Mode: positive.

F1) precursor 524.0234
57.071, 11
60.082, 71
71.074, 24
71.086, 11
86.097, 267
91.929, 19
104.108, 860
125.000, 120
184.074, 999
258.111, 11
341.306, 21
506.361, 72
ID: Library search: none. Formula: undetermined. By mass alone: 104.108 C5H14NO+, 86.097 C5H12N+, 60.082 C3H10N+. Often a marker: 104.108 (choline); isomers are possible. Retention time: 4.9 min.

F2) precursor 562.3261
53.072, 13
59.061, 80
60.082, 18
71.074, 15
86.097, 197 <C5H12N+>
88.113, 28
91.930, 68
102.128, 13
104.108, 999 <C5H14NO+>
423.281, 17
462.822, 21
503.255, 184 <C23H45KO7P+>
504.256, 23
562.328, 423 <C26H54KNO7P+ precursor>
ID: A weak lead: LPC 18:0, C26H54NO7P, [M+K]+. Retention time: 4.9 min.

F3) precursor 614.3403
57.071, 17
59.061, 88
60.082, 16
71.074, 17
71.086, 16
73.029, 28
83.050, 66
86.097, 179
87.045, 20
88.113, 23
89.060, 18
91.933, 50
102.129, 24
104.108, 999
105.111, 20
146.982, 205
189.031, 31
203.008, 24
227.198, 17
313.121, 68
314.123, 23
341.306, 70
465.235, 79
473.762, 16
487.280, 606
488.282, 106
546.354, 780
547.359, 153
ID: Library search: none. Formula: undetermined. By mass alone: 104.108 C5H14NO+, 86.097 C5H12N+, 59.061 C2H7N2+. Often a marker: 104.108 (choline), 86.097 (leucine or isoleucine immonium); isomers are possible. Retention time: 4.9 min.

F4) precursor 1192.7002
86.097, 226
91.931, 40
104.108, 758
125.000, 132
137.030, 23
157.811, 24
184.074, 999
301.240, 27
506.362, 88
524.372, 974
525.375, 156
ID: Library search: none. Formula: undetermined. By mass alone: 104.108 C5H14NO+, 86.097 C5H12N+. Often a marker: 104.108 (choline); isomers are possible. Retention time: 4.9 min.

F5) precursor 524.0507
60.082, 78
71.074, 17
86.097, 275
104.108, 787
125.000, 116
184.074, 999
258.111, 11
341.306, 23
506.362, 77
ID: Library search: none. Tentative formulas, best first: C15H19NNaO18+ (score 0.11, explains 88%). By mass alone: 104.108 C5H14NO+, 86.097 C5H12N+, 60.082 C3H10N+. Often a marker: 104.108 (choline); isomers are possible. Retention time: 4.9 min.

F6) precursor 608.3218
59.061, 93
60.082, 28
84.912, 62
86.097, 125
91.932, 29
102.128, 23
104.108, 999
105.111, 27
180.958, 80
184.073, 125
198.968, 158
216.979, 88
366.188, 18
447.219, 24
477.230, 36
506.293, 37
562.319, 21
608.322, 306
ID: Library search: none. Formula: undetermined. By mass alone: 104.108 C5H14NO+, 86.097 C5H12N+, 59.061 C2H7N2+. Often a marker: 104.108 (choline); isomers are possible. Retention time: 4.9 min.

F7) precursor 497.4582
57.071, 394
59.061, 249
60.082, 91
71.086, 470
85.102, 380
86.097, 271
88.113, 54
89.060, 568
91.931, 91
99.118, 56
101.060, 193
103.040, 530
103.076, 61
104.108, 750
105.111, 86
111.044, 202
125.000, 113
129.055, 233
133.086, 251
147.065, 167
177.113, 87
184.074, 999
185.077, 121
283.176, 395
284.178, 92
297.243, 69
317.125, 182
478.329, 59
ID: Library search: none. Formula: undetermined. By mass alone: 104.108 C5H14NO+, 103.040 C4H7O3+, 99.118 C7H15+, 89.060 C4H9O2+, 88.113 C5H14N+, 86.097 C5H12N+, 85.102 C6H13+, 71.086 C5H11+, 60.082 C3H10N+, 59.061 C2H7N2+, 57.071 C4H9+. Often a marker: 104.108 (choline), 89.060 (polyethylene glycol unit); isomers are possible. Retention time: 4.8 min.

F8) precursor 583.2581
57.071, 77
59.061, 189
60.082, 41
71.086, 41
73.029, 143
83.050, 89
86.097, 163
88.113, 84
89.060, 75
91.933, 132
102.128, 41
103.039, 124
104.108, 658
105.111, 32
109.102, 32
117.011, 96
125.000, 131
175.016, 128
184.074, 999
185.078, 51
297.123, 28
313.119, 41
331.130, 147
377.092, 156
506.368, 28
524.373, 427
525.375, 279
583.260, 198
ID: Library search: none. Formula: undetermined. By mass alone: 104.108 C5H14NO+, 103.039 C4H7O3+, 89.060 C4H9O2+, 88.113 C5H14N+, 86.097 C5H12N+, 73.029 C3H5O2+, 59.061 C2H7N2+, 57.071 C4H9+. Often a marker: 104.108 (choline); isomers are possible. Retention time: 4.8 min.

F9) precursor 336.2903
55.977, 17
59.061, 114
59.924, 16
67.055, 33 <C5H7+>
69.071, 32 <C5H9+>
71.086, 181 <C5H11+>
72.045, 172 <C3H6NO+>
81.071, 83 <C6H9+>
83.086, 39 <C6H11+>
91.055, 23 <C7H7+>
91.930, 90
93.071, 32 <C7H9+>
95.086, 96 <C7H11+>
97.065, 25 <C6H9O+>
99.081, 34 <C6H11O+>
103.077, 28 <C5H11O2+>
107.086, 43 <C8H11+>
109.102, 44 <C8H13+>
121.102, 23 <C9H13+>
165.128, 38 <C11H17O+>
238.217, 215 <C15H28NO+>
291.230, 154
319.301, 27
336.290, 999 <C21H38NO2+ precursor>
ID: Ion formula probably C21H38NO2+. The call may need more than this one scan. Retention time: 4.9 min.
Candidates for C21H38NO2 [M]+, with the chance of each: C[N+](C)(CCCCCCCCCCC(O)CO)Cc1ccccc1 (in silico), p=13% | something else, p=87%

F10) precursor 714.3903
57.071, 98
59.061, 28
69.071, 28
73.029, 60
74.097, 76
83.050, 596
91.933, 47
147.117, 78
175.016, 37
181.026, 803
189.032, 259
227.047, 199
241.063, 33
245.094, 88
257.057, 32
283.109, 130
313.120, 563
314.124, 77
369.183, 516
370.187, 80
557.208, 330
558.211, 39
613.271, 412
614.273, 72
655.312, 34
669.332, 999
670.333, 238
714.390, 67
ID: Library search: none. Formula: undetermined. Losses from the precursor: C2H7N to 669.332. By mass alone: 147.117 C11H15+, 74.097 C4H12N+, 73.029 C3H5O2+, 57.071 C4H9+. Retention time: 4.8 min.

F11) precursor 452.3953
57.071, 31
59.061, 85
71.086, 28
73.029, 53 <C3H5O2+>
85.102, 24
89.060, 999
90.064, 16
91.930, 58
103.040, 457 <C4H7O3+>
107.071, 26
133.086, 425
134.090, 16
145.123, 24
151.097, 53 <C6H15O4+>
155.071, 21
163.133, 24
177.112, 89
195.124, 20
239.149, 848 <C10H23O6+>
240.152, 63
253.128, 144
315.128, 17
317.196, 21
365.836, 14
407.339, 18
435.369, 31
ID: Likely CCCCCCCCCCCCCCOCCOCCOCCOCCOCCO or a close isomer (C24H50O6, [M+NH4]+). Class: Organooxygen compounds. Retention time: 4.8 min.
Candidates for C24H50O6 [M+NH4]+, with the chance of each: CCCCCCCCCCCCCCOCCOCCOCCOCCOCCO, p=74% | something else, p=26%

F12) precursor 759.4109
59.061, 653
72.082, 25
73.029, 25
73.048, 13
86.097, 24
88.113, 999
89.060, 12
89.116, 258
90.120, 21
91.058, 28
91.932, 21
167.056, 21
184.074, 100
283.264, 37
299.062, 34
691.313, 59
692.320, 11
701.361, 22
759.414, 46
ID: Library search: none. Formula: undetermined. By mass alone: 88.113 C5H14N+, 59.061 C2H7N2+. Retention time: 4.9 min.

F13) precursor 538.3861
57.071, 25
59.061, 469
60.082, 55 <C3H10N+>
69.071, 13
71.074, 14
73.029, 27
84.099, 12
86.097, 256 <C5H12N+>
88.113, 68 <C5H14N+>
89.060, 67
91.931, 54
93.071, 15
104.107, 99 <C5H14NO+>
115.930, 11
139.016, 303 <C3H8O4P+>
180.831, 15
184.074, 23
198.089, 999 <C6H17NO4P+>
199.093, 28
345.180, 13
364.209, 15
493.412, 20
500.461, 18
538.384, 273 <C27H57NO7P+ precursor>
ID: Ion C27H57NO7P+, likely [M+H]+ of C27H56NO7P; structure open. Class: Glycerophospholipids. Retention time: 4.9 min.
Candidates, with the chance of each: CCCCCCCCCCCCCCCCOCC(COP(=O)(OC)OCC[N+](C)(C)C)OC(C)=O as [M]+, p=12% | CCCCCCCCCCCCCCCCCC(=O)OCC(O)COP(=O)([O-])OCCC[N+](C)(C)C as [M+H]+, p=5% | CCCCCCCCCCCCCCCCCC(=O)OCC(COP(=O)(O)OCC[N+](C)(C)C)OC as [M+H]+, p=3% | something else, p=80%

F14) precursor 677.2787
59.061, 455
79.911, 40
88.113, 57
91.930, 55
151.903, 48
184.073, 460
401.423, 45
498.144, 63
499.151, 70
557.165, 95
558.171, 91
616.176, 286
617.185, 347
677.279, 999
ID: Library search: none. Formula: undetermined. By mass alone: 88.113 C5H14N+, 59.061 C2H7N2+. Retention time: 4.8 min.

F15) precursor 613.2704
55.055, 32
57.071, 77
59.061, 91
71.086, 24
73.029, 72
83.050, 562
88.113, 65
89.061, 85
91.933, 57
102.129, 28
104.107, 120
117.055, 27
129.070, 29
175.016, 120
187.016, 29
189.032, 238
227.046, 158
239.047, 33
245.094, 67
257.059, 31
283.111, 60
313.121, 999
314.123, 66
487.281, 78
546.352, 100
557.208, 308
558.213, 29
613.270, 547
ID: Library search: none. Formula: undetermined. Losses from the precursor: C4H8 to 557.208. By mass alone: 104.107 C5H14NO+, 89.061 C4H9O2+, 88.113 C5H14N+, 73.029 C3H5O2+, 59.061 C2H7N2+, 57.071 C4H9+. Retention time: 4.8 min.

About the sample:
Organism or sample type: Homo sapiens
Acquired on: Q-Exactive
Preparation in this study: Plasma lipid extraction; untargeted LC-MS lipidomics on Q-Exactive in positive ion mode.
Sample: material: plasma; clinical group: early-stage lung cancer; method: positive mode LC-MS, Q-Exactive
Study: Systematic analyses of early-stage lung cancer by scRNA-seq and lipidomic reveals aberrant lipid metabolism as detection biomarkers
